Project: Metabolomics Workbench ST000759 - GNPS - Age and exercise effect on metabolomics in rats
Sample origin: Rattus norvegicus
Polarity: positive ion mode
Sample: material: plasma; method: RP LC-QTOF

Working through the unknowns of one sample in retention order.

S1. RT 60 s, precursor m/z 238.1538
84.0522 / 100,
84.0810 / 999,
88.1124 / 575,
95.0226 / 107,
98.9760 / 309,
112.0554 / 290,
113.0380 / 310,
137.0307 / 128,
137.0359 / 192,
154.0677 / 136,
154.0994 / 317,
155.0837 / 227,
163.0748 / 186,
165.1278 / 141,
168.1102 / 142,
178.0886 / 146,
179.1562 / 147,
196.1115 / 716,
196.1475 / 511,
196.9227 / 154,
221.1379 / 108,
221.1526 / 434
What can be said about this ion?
Low-mass fragments fit 88.1124 C5H14N+, 84.0810 C5H10N+. Commonly read as 84.0810 (lysine or pipecolate immonium), though other structures fit.

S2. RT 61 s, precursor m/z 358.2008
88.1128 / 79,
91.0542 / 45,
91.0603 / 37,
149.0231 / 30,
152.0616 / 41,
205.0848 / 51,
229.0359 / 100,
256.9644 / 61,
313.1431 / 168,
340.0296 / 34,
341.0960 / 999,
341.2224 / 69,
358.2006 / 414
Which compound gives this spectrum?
Precursor loses C2H7N to 313.1431. Low-mass fragments fit 88.1128 C5H14N+.

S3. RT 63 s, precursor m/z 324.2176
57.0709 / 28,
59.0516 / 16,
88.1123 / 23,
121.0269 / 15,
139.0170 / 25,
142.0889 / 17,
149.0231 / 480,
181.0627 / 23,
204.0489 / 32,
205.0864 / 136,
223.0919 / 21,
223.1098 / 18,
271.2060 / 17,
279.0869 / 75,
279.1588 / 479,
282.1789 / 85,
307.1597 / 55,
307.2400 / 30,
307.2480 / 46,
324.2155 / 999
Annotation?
Ion formula probably C18H30NO4+. A better scan would help confirm this.
Peak formulas, by exact mass: 324.2155: C18H30NO4+ (precursor); 279.1588: C16H23O4+; 149.0231: C8H5O3+; 88.1123: C5H14N+; 57.0709: C4H9+

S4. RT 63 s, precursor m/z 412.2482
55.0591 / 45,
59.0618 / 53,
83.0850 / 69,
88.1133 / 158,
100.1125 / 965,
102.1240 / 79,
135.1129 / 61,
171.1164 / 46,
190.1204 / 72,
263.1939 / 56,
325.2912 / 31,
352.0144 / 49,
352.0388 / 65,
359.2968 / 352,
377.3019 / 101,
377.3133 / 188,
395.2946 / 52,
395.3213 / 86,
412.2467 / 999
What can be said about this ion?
Low-mass fragments fit 135.1129 C5H15N2O2+, 100.1125 C6H14N+, 88.1133 C5H14N+, 83.0850 C6H11+.

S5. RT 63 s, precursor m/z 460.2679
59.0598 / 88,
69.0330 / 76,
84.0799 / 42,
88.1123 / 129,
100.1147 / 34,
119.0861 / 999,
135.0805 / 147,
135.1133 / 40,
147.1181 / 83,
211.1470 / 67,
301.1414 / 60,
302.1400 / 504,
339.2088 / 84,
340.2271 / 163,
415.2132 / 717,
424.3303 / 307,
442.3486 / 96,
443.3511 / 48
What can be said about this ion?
Ion formula probably C26H38NO6+. A better scan would help confirm this.
Peak formulas, by exact mass: 415.2132: C24H31O6+; 340.2271: C22H30NO2+; 302.1400: C17H20NO4+; 211.1470: C16H19+; 147.1181: C11H15+; 135.0805: C9H11O+; 119.0861: C9H11+; 69.0330: C4H5O+

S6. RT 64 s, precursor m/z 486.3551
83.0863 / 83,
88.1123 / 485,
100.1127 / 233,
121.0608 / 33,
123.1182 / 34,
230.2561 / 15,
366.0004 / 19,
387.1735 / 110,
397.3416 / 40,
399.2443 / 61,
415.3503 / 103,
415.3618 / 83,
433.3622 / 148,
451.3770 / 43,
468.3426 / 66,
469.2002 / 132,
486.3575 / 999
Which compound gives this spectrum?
Precursor loses H2O to 468.3426. Low-mass fragments fit 100.1127 C6H14N+, 88.1123 C5H14N+, 83.0863 C6H11+.

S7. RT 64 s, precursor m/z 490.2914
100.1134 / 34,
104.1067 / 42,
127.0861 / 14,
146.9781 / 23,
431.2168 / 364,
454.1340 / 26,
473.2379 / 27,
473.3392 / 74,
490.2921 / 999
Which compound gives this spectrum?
Probably LPC 14:0, C22H46NO7P, as [M+Na]+.
Peak formulas, by exact mass: 490.2921: C22H46NNaO7P+ (precursor); 431.2168: C19H37NaO7P+; 104.1067: C5H14NO+

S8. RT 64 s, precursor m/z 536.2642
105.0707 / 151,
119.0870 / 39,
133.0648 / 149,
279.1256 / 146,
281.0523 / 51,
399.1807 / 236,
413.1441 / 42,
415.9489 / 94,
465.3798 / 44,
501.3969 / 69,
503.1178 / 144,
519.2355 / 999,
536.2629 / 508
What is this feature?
Precursor loses NH3 to 519.2355. Low-mass fragments fit 105.0707 C8H9+.

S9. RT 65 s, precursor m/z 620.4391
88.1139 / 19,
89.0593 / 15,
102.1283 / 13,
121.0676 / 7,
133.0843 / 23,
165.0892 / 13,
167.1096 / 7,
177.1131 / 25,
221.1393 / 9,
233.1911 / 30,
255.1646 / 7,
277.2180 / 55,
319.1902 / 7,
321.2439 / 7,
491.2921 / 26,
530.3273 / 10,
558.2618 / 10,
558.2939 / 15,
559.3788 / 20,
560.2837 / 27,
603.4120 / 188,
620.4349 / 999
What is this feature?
Ion formula probably C32H62NO10+. A better scan would help confirm this.
Peak formulas, by exact mass: 620.4349: C32H62NO10+ (precursor); 603.4120: C32H59O10+; 277.2180: C18H29O2+; 233.1911: C16H25O+; 221.1393: C10H21O5+; 177.1131: C8H17O4+; 89.0593: C4H9O2+
Chance of each structure for C32H58O10 [M+NH4]+: CCCCCCCCc1ccc(OCCOCCOCCOCCOCCOCCOCCOCCOCCO)cc1 (25%); not listed (75%)

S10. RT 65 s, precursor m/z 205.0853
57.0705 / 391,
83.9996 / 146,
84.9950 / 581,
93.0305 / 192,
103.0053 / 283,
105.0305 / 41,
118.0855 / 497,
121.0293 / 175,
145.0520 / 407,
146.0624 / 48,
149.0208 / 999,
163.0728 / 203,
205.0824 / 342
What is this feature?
Composition C12H13O3+; not identified further. Much of the strong signal is not assigned to this ion.

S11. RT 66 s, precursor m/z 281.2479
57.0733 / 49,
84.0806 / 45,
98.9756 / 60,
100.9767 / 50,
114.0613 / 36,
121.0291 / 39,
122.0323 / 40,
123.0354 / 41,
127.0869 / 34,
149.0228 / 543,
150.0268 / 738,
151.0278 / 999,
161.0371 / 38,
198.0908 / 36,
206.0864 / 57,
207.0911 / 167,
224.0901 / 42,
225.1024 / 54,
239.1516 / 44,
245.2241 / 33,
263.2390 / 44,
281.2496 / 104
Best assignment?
Ion formula probably C18H33O2+. A better scan would help confirm this. Much of the strong signal is not assigned to this ion.

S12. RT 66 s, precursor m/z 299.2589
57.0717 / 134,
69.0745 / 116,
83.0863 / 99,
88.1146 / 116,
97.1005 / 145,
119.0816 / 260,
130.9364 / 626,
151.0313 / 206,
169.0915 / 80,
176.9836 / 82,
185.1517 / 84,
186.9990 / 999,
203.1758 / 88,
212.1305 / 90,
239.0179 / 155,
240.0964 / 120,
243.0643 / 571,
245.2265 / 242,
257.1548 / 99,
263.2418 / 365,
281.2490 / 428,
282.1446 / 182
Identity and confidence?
Composition C18H35O3+; not identified further. Much of the strong signal is not assigned to this ion.

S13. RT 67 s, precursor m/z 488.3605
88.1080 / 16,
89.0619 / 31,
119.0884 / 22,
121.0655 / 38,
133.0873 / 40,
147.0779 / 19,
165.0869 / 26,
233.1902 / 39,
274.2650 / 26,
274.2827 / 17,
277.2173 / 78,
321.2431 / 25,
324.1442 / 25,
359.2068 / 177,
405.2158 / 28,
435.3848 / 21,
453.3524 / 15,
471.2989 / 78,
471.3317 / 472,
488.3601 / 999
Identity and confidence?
[M+NH4]+ of C26H46O7, probably CC(C)(C)CC(C)(C)c1ccc(OCCOCCOCCOCCOCCOCCO)cc1. A better scan would help confirm this.
Peak formulas, by exact mass: 488.3601: C26H50NO7+ (precursor); 471.3317: C26H47O7+; 359.2068: C18H31O7+ (piece *c1ccc(OCCOCCOCCOCCOCCOCCO)cc1); 233.1902: C16H25O+ (piece *CCOc1ccc(C(C)(C)CC(C)(C)C)cc1); 121.0655: C8H9O+
Chance of each structure for C26H46O7 [M+NH4]+: CC(C)(C)CC(C)(C)c1ccc(OCCOCCOCCOCCOCCOCCO)cc1 (71%); not listed (29%)

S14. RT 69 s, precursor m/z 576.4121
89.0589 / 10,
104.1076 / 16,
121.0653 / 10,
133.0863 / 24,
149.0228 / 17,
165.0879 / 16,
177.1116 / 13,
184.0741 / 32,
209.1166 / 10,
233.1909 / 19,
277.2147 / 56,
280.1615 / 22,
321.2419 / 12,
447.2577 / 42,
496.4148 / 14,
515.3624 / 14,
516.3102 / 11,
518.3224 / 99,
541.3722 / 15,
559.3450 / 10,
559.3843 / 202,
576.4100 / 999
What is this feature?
Tentatively Anapoe-X-114, CC(C)(C)CC(C)(C)c1ccc(OCCOCCOCCOCCOCCOCCOCCOCCO)cc1 (C30H54O9, [M+NH4]+). Likely class: Benzene and substituted derivatives.
Peak formulas, by exact mass: 576.4100: C30H58NO9+ (precursor); 559.3843: C30H55O9+; 541.3722: C30H53O8+; 447.2577: C22H39O9+; 277.2147: C18H29O2+; 233.1909: C16H25O+; 209.1166: C12H17O3+; 184.0741: C9H12O4+•; 177.1116: C8H17O4+; 149.0228: C8H5O3+; 133.0863: C6H13O3+; 121.0653: C8H9O+; 89.0589: C4H9O2+
Chance of each structure for C30H54O9 [M+NH4]+: Anapoe-X-114, CC(C)(C)CC(C)(C)c1ccc(OCCOCCOCCOCCOCCOCCOCCOCCO)cc1 (60%); CCCCCCCCc1ccc(OCCOCCOCCOCCOCCOCCOCCOCCO)cc1 (4%); not listed (36%)

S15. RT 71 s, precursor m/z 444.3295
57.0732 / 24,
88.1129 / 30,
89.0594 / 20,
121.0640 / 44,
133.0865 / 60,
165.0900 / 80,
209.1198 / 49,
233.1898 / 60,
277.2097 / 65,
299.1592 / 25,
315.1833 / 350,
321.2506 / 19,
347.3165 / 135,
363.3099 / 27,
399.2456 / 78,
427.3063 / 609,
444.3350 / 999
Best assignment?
[M+NH4]+ of C24H42O6, probably CC(C)(C)CC(C)(C)c1ccc(OCCOCCOCCOCCOCCO)cc1. Likely class: Benzene and substituted derivatives.
Peak formulas, by exact mass: 444.3350: C24H46NO6+ (precursor); 427.3063: C24H43O6+; 363.3099: C20H43O5+; 347.3165: C20H43O4+; 233.1898: C16H25O+ (piece *CCOc1ccc(C(C)(C)CC(C)(C)C)cc1); 121.0640: C8H9O+
Chance of each structure for C24H42O6 [M+NH4]+: CC(C)(C)CC(C)(C)c1ccc(OCCOCCOCCOCCOCCO)cc1 (76%); not listed (24%)
